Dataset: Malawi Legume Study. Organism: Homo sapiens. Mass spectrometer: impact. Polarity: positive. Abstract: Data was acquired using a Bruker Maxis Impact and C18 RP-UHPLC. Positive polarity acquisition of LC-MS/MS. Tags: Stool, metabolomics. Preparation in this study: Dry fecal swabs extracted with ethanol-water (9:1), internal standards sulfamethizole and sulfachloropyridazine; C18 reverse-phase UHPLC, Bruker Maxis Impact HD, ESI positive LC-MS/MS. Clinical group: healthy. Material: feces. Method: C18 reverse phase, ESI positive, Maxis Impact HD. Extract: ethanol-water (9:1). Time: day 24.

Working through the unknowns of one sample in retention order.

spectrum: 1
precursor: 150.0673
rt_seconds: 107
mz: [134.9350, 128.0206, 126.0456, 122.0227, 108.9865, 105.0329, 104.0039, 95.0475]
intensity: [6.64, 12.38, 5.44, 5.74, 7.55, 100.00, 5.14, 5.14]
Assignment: Ion formula probably C7H8N3O+. This scan alone may not settle the call.

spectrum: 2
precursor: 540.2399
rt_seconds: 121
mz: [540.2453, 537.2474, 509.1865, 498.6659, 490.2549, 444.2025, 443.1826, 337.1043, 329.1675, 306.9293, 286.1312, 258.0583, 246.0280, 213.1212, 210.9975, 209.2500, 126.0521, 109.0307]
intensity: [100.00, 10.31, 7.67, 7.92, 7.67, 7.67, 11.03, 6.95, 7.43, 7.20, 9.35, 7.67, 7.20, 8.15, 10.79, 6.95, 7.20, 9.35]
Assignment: Likely formula C25H35N5O7 ([M+Na]+, ion C25H35N5NaO7+). This ion alone may not settle the call. Confidence 0.89.
Assigned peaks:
  540.2453 precursor
  443.1826 C23H27N2O7+ (loss of C2H8N3Na)
  329.1675 C13H26N2NaO6+
  213.1212 C8H18N2NaO3+
  126.0521 C4H9NNaO2+

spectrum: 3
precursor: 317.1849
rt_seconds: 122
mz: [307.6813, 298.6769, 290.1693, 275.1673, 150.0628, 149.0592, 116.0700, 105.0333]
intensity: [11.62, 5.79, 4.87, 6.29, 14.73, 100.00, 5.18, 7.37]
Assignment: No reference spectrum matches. Formula candidates: C18H25N2O3+, score 0.19. By mass alone: 116.0700 C5H10NO2+.

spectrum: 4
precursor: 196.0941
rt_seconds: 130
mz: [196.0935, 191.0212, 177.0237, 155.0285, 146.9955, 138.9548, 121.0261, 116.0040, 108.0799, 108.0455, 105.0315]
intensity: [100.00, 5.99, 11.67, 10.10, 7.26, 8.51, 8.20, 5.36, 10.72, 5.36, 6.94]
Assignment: Likely formula C8H15NO3 ([M+Na]+, ion C8H15NNaO3+).

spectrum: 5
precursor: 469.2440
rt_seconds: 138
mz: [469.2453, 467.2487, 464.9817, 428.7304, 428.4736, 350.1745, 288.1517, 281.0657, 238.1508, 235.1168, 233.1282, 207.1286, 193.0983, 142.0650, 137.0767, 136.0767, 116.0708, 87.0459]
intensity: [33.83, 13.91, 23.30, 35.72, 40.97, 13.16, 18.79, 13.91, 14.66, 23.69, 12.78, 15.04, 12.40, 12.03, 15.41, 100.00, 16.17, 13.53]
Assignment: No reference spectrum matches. Formula: undetermined. By mass alone: 142.0650 C10H8N+, 136.0767 C8H10NO+, 116.0708 C5H10NO2+. Often a marker: 136.0767 (tyrosine immonium); isomers are possible.

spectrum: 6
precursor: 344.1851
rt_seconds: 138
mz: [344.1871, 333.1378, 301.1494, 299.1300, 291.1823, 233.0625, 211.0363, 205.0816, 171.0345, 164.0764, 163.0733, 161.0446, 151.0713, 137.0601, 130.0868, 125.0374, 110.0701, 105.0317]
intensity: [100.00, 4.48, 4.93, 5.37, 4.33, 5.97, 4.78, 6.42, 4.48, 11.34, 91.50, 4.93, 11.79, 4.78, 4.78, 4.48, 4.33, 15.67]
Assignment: Ion formula probably C20H26NO4+. Much of the strong signal is not assigned to this ion.

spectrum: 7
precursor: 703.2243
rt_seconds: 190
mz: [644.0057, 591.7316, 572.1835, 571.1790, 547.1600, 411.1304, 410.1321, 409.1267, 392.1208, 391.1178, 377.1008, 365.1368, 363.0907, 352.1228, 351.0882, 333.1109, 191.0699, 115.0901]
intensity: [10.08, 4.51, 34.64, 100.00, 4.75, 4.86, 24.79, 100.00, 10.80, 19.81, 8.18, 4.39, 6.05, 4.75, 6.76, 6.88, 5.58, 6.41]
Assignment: Ion formula probably C34H39O16+. Confidence 0.55.
Chance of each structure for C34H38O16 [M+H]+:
  C=C(COC1OC(COC2OCC(O)C(O)C2O)C(O)C(O)C1O)C1Cc2c(ccc3c(=O)c4c(oc23)COc2cc(OC)c(OC)cc2-4)O1 19%
  not listed 81%
Assigned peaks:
  571.1790 C29H31O12+
  409.1267 C23H21O7+
  391.1178 C23H19O6+
  377.1008 C22H17O6+
  365.1368 C22H21O5+
  363.0907 C14H19O11+
  351.0882 C20H15O6+
  333.1109 C21H17O4+
  191.0699 C11H11O3+

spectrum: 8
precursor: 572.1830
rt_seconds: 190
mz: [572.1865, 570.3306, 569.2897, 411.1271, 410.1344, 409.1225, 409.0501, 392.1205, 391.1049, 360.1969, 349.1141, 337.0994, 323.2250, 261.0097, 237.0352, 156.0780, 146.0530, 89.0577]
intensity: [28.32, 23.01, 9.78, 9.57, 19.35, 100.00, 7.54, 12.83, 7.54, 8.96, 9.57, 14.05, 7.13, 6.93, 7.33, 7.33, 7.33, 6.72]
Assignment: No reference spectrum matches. Formula: undetermined. Losses from the precursor: C6H12O6 to 392.1205.

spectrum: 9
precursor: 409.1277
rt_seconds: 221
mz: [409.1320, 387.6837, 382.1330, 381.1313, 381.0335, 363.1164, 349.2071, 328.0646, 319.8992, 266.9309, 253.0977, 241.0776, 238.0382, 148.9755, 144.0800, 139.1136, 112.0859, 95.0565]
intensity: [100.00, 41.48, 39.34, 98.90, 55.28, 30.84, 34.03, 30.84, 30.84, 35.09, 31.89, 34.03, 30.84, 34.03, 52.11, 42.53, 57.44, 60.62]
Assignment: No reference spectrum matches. Formula: undetermined. Losses from the precursor: CO to 381.1313.

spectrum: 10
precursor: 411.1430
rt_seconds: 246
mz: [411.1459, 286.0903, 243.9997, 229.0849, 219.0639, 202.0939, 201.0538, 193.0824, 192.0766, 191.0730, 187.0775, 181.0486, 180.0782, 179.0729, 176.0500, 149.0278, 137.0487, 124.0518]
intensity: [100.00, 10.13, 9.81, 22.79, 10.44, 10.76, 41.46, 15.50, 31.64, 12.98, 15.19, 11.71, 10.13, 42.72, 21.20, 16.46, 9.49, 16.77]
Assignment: The ion is C23H23O7+.

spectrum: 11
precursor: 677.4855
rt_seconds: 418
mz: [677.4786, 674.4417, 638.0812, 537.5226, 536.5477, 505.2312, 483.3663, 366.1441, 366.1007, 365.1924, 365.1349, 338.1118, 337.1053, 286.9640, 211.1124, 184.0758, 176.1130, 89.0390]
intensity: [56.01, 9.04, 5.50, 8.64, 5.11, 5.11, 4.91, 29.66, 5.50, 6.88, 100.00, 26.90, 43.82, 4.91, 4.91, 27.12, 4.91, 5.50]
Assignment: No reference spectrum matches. Formula candidates: C35H70N2O8P+, score 0.08. By mass alone: 89.0390 C7H5+.

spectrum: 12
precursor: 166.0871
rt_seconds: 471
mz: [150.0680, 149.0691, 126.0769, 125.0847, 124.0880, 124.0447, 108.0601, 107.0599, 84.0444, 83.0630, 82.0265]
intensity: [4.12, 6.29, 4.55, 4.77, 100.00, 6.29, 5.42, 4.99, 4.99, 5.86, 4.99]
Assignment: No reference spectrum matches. Formula candidates: C9H12NO2+, score 0.13.

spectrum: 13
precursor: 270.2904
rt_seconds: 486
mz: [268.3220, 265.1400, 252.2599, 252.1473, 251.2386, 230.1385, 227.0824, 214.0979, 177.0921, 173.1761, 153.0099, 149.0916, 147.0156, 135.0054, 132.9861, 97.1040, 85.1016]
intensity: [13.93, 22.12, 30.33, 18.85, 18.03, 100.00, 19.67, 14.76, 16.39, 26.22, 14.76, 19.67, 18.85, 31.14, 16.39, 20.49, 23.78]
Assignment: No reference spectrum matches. Formula: undetermined. By mass alone: 85.1016 C6H13+.

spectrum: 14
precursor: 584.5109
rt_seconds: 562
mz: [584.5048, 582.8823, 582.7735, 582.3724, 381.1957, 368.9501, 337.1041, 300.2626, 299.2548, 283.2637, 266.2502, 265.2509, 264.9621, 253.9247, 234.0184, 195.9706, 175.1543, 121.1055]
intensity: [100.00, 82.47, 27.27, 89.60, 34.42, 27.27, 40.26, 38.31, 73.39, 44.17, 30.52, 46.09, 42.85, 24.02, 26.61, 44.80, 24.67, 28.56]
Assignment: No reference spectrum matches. Formula: undetermined.

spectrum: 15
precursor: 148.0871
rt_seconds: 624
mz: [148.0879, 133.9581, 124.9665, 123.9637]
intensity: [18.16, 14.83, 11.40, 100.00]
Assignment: Likely inorganic or metal-containing ion. Confidence 0.80.
